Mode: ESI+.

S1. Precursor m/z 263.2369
(67.0549) 71 C5H7+, (81.0705) 100 C6H9+, (93.0699) 18 C7H9+, (95.0860) 95 C7H11+, (107.0856) 19 C8H11+, (109.1016) 60 C8H13+, (121.1013) 21 C9H13+, (123.1174) 29 C9H15+, (245.2268) 23 C18H29+ (H2O lost), (263.2361) 44 C18H31O+ (precursor)
What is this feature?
Ion formula C18H31O+; adduct and structure open. Class: Fatty Acyls. Estimated probability 1.00. tR 6.1 min.

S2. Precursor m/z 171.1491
(55.0550) 13 C4H7+, (69.0707) 4, (72.0450) 82 C3H6NO+ (C6H13N lost), (73.9721) 3, (83.0860) 26 C6H11+ (C3H8N2O lost), (89.0714) 100 C3H9N2O+ (C6H10 lost), (94.0613) 3, (100.1125) 25 C6H14N+ (C3H5NO lost), (105.8475) 3, (171.1492) 81 C9H19N2O+ (precursor)
Identity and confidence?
Ion C9H19N2O+, likely [M+H]+ of C9H18N2O; structure open. Estimated probability 0.89. tR 6.2 min.
Ranked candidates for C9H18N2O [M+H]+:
- 3-Cyclohexyl-1,1-dimethylurea, CN(C)C(=O)NC1CCCCC1, p=0.28
- not listed, p=0.72

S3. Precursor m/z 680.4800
(55.0283) 6, (57.0706) 14 C4H9+, (309.2774) 8, (327.0777) 18 C18H16O4P+, (383.1414) 40 C22H24O4P+, (439.2027) 61 C26H32O4P+, (495.2661) 100 C30H40O4P+, (551.3276) 55 C34H48O4P+, (607.3909) 32 C38H56O4P+ (C4H11N lost), (663.4532) 7 C42H64O4P+ (NH3 lost)
Identity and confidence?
Likely Tris(2,4-di-tert-butylphenyl)phosphate, CC(C)(C)c1ccc(OP(=O)(Oc2ccc(C(C)(C)C)cc2C(C)(C)C)Oc2ccc(C(C)(C)C)cc2C(C)(C)C)c(C(C)(C)C)c1 (C42H63O4P, [M+NH4]+). Class: Organic phosphoric acids and derivatives. Estimated probability 0.83. tR 6.4 min.
Ranked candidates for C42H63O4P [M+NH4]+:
- Tris(2,4-di-tert-butylphenyl)phosphate, CC(C)(C)c1ccc(OP(=O)(Oc2ccc(C(C)(C)C)cc2C(C)(C)C)Oc2ccc(C(C)(C)C)cc2C(C)(C)C)c(C(C)(C)C)c1, p=0.83
- not listed, p=0.17

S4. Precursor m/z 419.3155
(57.0705) 65 C4H9+, (71.0862) 100 C5H11+, (85.1016) 48 C6H13+, (149.0233) 88 C8H5O3+, (164.8370) 4, (219.0060) 8, (219.0402) 11, (230.2792) 3, (303.3404) 5, (390.0738) 4
Which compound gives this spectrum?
Ion C26H43O4+, likely [M+H]+ of C26H42O4; structure open. Estimated probability 0.97. tR 5.6 min.
Ranked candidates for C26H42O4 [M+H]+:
- Diisononyl phthalate, CC(C)CCCCCCOC(=O)c1ccccc1C(=O)OCCCCCCC(C)C, p=0.30
- Bis(3,5,5-trimethylhexyl) phthalate, CC(CCOC(=O)c1ccccc1C(=O)OCCC(C)CC(C)(C)C)CC(C)(C)C, p=0.05
- bis(2,4-dimethylheptyl) benzene-1,2-dicarboxylate, CCCC(C)CC(C)COC(=O)c1ccccc1C(=O)OCC(C)CC(C)CCC, p=0.03
- not listed, p=0.62

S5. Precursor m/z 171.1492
(55.0550) 19 C4H7+, (72.0450) 98 C3H6NO+ (C6H13N lost), (83.0860) 26 C6H11+ (C3H8N2O lost), (89.0714) 100 C3H9N2O+ (C6H10 lost), (100.1125) 10 C6H14N+ (C3H5NO lost), (171.1493) 97 C9H19N2O+ (precursor)
Which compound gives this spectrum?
Ion C9H19N2O+, likely [M+H]+ of C9H18N2O; structure open. Estimated probability 0.90. tR 6.0 min.
Ranked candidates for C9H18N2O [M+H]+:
- 3-Cyclohexyl-1,1-dimethylurea, CN(C)C(=O)NC1CCCCC1, p=0.28
- not listed, p=0.72

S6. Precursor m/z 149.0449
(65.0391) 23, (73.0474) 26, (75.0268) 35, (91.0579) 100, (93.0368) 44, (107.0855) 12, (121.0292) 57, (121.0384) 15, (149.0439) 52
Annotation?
No formula scored well. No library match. tR 5.7 min.

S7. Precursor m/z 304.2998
(57.0790) 7, (58.0658) 17 C3H8N+, (62.0718) 5, (80.0500) 22 C5H6N+, (91.0548) 56 C7H7+, (149.9131) 6, (212.2376) 24 C14H30N+ (C7H8 lost), (255.1849) 8, (304.2998) 100 C21H38N+ (precursor)
Best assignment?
[M]+ of C21H38N; a weak lead is Benzododecinium, CCCCCCCCCCCC[N+](C)(C)Cc1ccccc1 or something close to it. Estimated probability 0.67. tR 5.6 min.
Ranked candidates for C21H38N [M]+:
- Benzododecinium, CCCCCCCCCCCC[N+](C)(C)Cc1ccccc1, p=0.67
- Cetylpyridinium, CCCCCCCCCCCCCCCC[n+]1ccccc1, p=0.06
- not listed, p=0.27

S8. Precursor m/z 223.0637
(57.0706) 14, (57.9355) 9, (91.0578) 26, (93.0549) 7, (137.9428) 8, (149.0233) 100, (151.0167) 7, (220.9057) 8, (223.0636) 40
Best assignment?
By mass alone: 93.0549 C3H9O3+. No formula scored well. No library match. tR 5.8 min.

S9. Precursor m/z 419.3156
(57.0706) 63 C4H9+, (71.0862) 100 C5H11+, (85.1017) 49 C6H13+, (149.0234) 98 C8H5O3+, (218.9892) 27, (272.0623) 4, (303.3262) 6, (334.6833) 3, (387.9251) 3, (407.0459) 4
What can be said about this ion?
Ion C26H43O4+, likely [M+H]+ of C26H42O4; structure open. Class: Benzene and substituted derivatives. Estimated probability 0.97. tR 5.7 min.
Ranked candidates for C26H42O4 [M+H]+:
- Diisononyl phthalate, CC(C)CCCCCCOC(=O)c1ccccc1C(=O)OCCCCCCC(C)C, p=0.30
- Bis(3,5,5-trimethylhexyl) phthalate, CC(CCOC(=O)c1ccccc1C(=O)OCCC(C)CC(C)(C)C)CC(C)(C)C, p=0.05
- bis(2,4-dimethylheptyl) benzene-1,2-dicarboxylate, CCCC(C)CC(C)COC(=O)c1ccccc1C(=O)OCC(C)CC(C)CCC, p=0.03
- not listed, p=0.62

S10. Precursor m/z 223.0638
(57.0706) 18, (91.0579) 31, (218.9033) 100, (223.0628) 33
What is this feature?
Likely metal adduct ion. This scan alone may not settle the call. Estimated probability 0.82. tR 5.5 min.

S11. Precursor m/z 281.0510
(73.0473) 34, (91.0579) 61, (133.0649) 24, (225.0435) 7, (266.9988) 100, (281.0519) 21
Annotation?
Likely siloxane background ion. Estimated probability 0.95. tR 5.6 min.

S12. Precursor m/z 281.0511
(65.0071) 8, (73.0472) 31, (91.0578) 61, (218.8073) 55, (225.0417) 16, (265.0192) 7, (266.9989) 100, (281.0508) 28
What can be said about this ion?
Likely siloxane background ion. Estimated probability 0.95. tR 5.7 min.

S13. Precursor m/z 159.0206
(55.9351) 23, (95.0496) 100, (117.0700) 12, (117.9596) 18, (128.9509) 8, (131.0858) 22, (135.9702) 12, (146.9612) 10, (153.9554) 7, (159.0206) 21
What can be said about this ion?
Ion formula probably C6H8O3P+. tR 5.9 min.

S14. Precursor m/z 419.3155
(57.0706) 53 C4H9+, (71.0862) 100 C5H11+, (85.1017) 46 C6H13+, (94.1233) 3, (149.0234) 84 C8H5O3+, (236.0929) 3, (303.3238) 5, (409.1129) 4
Best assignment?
Ion C26H43O4+, likely [M+H]+ of C26H42O4; structure open. Class: Benzene and substituted derivatives. Estimated probability 0.98. tR 5.9 min.
Ranked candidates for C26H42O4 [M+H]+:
- Diisononyl phthalate, CC(C)CCCCCCOC(=O)c1ccccc1C(=O)OCCCCCCC(C)C, p=0.30
- Bis(3,5,5-trimethylhexyl) phthalate, CC(CCOC(=O)c1ccccc1C(=O)OCCC(C)CC(C)(C)C)CC(C)(C)C, p=0.05
- bis(2,4-dimethylheptyl) benzene-1,2-dicarboxylate, CCCC(C)CC(C)COC(=O)c1ccccc1C(=O)OCC(C)CC(C)CCC, p=0.03
- not listed, p=0.62

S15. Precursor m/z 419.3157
(50.0118) 3, (53.0029) 3, (57.0706) 55 C4H9+, (71.0861) 100 C5H11+, (85.1017) 55 C6H13+, (149.0234) 89 C8H5O3+, (221.0145) 17, (303.3384) 4
Annotation?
Ion C26H43O4+, likely [M+H]+ of C26H42O4; structure open. Class: Benzene and substituted derivatives. Estimated probability 0.97. tR 5.8 min.
Ranked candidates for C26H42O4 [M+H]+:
- Diisononyl phthalate, CC(C)CCCCCCOC(=O)c1ccccc1C(=O)OCCCCCCC(C)C, p=0.30
- Bis(3,5,5-trimethylhexyl) phthalate, CC(CCOC(=O)c1ccccc1C(=O)OCCC(C)CC(C)(C)C)CC(C)(C)C, p=0.05
- bis(2,4-dimethylheptyl) benzene-1,2-dicarboxylate, CCCC(C)CC(C)COC(=O)c1ccccc1C(=O)OCC(C)CC(C)CCC, p=0.03
- not listed, p=0.62

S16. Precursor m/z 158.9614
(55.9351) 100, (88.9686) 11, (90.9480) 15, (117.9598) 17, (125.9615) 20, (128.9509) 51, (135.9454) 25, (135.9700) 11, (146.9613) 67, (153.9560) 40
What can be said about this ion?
Likely inorganic or metal-containing ion. Estimated probability 0.80. tR 5.6 min.

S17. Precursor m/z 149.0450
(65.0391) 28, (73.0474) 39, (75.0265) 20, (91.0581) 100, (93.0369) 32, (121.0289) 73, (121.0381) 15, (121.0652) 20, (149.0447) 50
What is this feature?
No formula scored well. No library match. tR 5.6 min.

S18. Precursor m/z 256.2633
(57.0705) 10 C4H9+, (69.0706) 3 C5H9+, (71.0860) 5 C5H11+, (74.0605) 4 C3H8NO+, (88.0762) 17 C4H10NO+, (102.0920) 10 C5H12NO+, (116.1074) 4 C6H14NO+, (217.9492) 4, (217.9749) 22, (256.2634) 100 C16H34NO+ (precursor)
Best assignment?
[M+H]+ of C16H33NO; probably Palmitamide, CCCCCCCCCCCCCCCC(N)=O or a near isomer. Class: Fatty Acyls. Estimated probability 0.83. tR 6.2 min.
Ranked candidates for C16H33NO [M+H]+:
- Palmitamide, CCCCCCCCCCCCCCCC(N)=O, p=0.83
- not listed, p=0.17

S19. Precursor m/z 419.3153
(57.0705) 62 C4H9+, (71.0861) 100 C5H11+, (85.1017) 41 C6H13+, (107.8679) 6, (111.0043) 6, (149.0234) 77 C8H5O3+, (217.9517) 66, (303.3079) 8, (316.6914) 6, (401.8535) 6
What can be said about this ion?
Ion C26H43O4+, likely [M+H]+ of C26H42O4; structure open. Class: Benzene and substituted derivatives. Estimated probability 0.94. tR 6.1 min.
Ranked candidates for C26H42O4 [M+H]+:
- Diisononyl phthalate, CC(C)CCCCCCOC(=O)c1ccccc1C(=O)OCCCCCCC(C)C, p=0.30
- Bis(3,5,5-trimethylhexyl) phthalate, CC(CCOC(=O)c1ccccc1C(=O)OCCC(C)CC(C)(C)C)CC(C)(C)C, p=0.05
- bis(2,4-dimethylheptyl) benzene-1,2-dicarboxylate, CCCC(C)CC(C)COC(=O)c1ccccc1C(=O)OCC(C)CC(C)CCC, p=0.03
- not listed, p=0.62

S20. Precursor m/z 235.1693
(57.0706) 38 C4H9+, (81.0705) 10 C6H9+, (86.0065) 4, (95.0860) 10 C7H11+, (121.1018) 5 C9H13+, (179.1065) 32 C11H15O2+ (C4H8 lost), (217.1947) 6, (225.1562) 10, (232.0556) 4, (235.1694) 100 C15H23O2+ (precursor)
Best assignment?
Likely 3,5-Ditert-butyl-4-hydroxybenzaldehyde, CC(C)(C)c1cc(C=O)cc(C(C)(C)C)c1O (C15H22O2, [M+H]+). Estimated probability 0.83. tR 5.8 min.
Ranked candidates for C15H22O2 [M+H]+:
- 3,5-Ditert-butyl-4-hydroxybenzaldehyde, CC(C)(C)c1cc(C=O)cc(C(C)(C)C)c1O, p=0.83
- 3,5-Di-tert-butylsalicylaldehyde, CC(C)(C)c1cc(C=O)c(O)c(C(C)(C)C)c1, p=0.06
- not listed, p=0.11

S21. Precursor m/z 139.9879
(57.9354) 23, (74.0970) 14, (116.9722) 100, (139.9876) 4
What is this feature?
Likely inorganic or metal-containing ion. This scan alone may not settle the call. Estimated probability 0.78. tR 5.7 min.

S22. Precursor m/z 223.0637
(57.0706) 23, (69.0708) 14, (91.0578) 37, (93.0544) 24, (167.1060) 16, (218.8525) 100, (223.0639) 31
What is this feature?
Likely metal adduct ion. This scan alone may not settle the call. Estimated probability 0.82. tR 5.6 min.

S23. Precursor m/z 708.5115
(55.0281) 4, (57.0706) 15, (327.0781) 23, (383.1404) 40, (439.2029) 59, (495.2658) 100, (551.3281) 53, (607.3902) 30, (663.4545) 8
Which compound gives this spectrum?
Ranked ion formulas (unconfirmed): C44H71NO4P+, score 0.22. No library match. tR 6.6 min.

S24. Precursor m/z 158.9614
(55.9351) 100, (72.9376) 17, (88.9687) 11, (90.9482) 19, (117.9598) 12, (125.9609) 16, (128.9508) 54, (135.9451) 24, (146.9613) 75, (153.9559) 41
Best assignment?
Likely inorganic or metal-containing ion. Estimated probability 0.80. tR 5.5 min.

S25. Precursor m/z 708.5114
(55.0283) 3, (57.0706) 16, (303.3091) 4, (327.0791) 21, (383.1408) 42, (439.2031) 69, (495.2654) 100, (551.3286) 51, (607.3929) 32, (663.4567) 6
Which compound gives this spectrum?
Ranked ion formulas (unconfirmed): C44H71NO4P+, score 0.26. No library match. tR 6.7 min.

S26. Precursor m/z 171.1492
(55.0549) 12 C4H7+, (72.0450) 94 C3H6NO+ (C6H13N lost), (83.0861) 25 C6H11+ (C3H8N2O lost), (89.0714) 100 C3H9N2O+ (C6H10 lost), (100.1124) 10 C6H14N+ (C3H5NO lost), (171.1493) 83 C9H19N2O+ (precursor)
Identity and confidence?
Ion C9H19N2O+, likely [M+H]+ of C9H18N2O; structure open. Estimated probability 0.90. tR 5.5 min.
Ranked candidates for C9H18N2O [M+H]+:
- 3-Cyclohexyl-1,1-dimethylurea, CN(C)C(=O)NC1CCCCC1, p=0.28
- not listed, p=0.72

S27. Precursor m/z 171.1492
(55.0549) 11 C4H7+, (69.0705) 2, (72.0450) 92 C3H6NO+ (C6H13N lost), (83.0860) 26 C6H11+ (C3H8N2O lost), (89.0714) 100 C3H9N2O+ (C6H10 lost), (100.1125) 13 C6H14N+ (C3H5NO lost), (171.1492) 89 C9H19N2O+ (precursor)
Best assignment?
Ion C9H19N2O+, likely [M+H]+ of C9H18N2O; structure open. Estimated probability 0.90. tR 5.7 min.
Ranked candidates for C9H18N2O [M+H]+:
- 3-Cyclohexyl-1,1-dimethylurea, CN(C)C(=O)NC1CCCCC1, p=0.28
- not listed, p=0.72

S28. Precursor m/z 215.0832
(57.0706) 57 C4H9+, (57.9978) 2, (74.0969) 15, (83.0857) 3, (91.0545) 7 C7H7+, (95.0497) 31, (116.0532) 4, (141.0100) 3, (159.0207) 100 C6H8O3P+ (C4H8 lost), (165.1278) 2
Annotation?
Ion C10H16O3P+, likely [M+H]+ of C10H15O3P; structure open. Estimated probability 0.82. tR 5.8 min.
Ranked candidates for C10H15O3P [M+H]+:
- tert-butyl(phenoxy)phosphinic acid, CC(C)(C)P(=O)(O)Oc1ccccc1, p=0.14
- (2-tert-butylphenyl) dihydrogen phosphite, CC(C)(C)c1ccccc1OP(O)O, p=0.04
- not listed, p=0.82

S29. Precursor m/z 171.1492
(55.0548) 9 C4H7+, (72.0450) 84 C3H6NO+ (C6H13N lost), (82.0456) 2, (83.0860) 23 C6H11+ (C3H8N2O lost), (89.0714) 100 C3H9N2O+ (C6H10 lost), (100.1124) 16 C6H14N+ (C3H5NO lost), (152.9716) 2, (171.1492) 83 C9H19N2O+ (precursor)
What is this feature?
Ion C9H19N2O+, likely [M+H]+ of C9H18N2O; structure open. Estimated probability 0.90. tR 6.1 min.
Ranked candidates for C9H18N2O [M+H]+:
- 3-Cyclohexyl-1,1-dimethylurea, CN(C)C(=O)NC1CCCCC1, p=0.28
- not listed, p=0.72

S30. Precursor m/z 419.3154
(57.0706) 55 C4H9+, (71.0861) 100 C5H11+, (85.1016) 52 C6H13+, (149.0233) 87 C8H5O3+, (395.9792) 4
Best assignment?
Ion C26H43O4+, likely [M+H]+ of C26H42O4; structure open. Estimated probability 0.98. tR 5.5 min.
Ranked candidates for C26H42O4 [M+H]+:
- Diisononyl phthalate, CC(C)CCCCCCOC(=O)c1ccccc1C(=O)OCCCCCCC(C)C, p=0.30
- Bis(3,5,5-trimethylhexyl) phthalate, CC(CCOC(=O)c1ccccc1C(=O)OCCC(C)CC(C)(C)C)CC(C)(C)C, p=0.05
- bis(2,4-dimethylheptyl) benzene-1,2-dicarboxylate, CCCC(C)CC(C)COC(=O)c1ccccc1C(=O)OCC(C)CC(C)CCC, p=0.03
- not listed, p=0.62

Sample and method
The study covers: Botrytis cinerea, Bacillus subtilis
Acquired on: Q Exactive HF
This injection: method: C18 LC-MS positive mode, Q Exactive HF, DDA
Study: Botrytis-Bacillus - Interaction
Tags: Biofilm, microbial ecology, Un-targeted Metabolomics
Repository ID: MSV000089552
